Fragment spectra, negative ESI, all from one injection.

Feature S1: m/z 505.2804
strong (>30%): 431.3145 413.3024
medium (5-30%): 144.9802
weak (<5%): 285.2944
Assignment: Best ion formula, uncertain: C28H41O8-. A better scan would help confirm this. Some main peaks are unassigned, so the spectrum may be mixed. tR 4688 s. CE 35.

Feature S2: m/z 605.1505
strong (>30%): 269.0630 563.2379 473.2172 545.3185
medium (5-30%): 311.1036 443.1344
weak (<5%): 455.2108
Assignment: Best ion formula, uncertain: C28H29O15-. A better scan would help confirm this. Some main peaks are unassigned, so the spectrum may be mixed. tR 4686 s. CE 35.

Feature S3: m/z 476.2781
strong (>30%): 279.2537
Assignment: Best ion formula, uncertain: C23H43NO7P-. A better scan would help confirm this. tR 4685 s. CE 35.

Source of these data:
Listed for the study as a whole: Petroselinum crispum, blank sample
MS platform: LTQ-FT (Thermo Fisher Scientific)
Sample metadata: treatment: greenhouse grown; cultivar: Paramount; tissue: shoot; organism: Petroselinum crispum
Dataset: LC-MS analysis of parsley
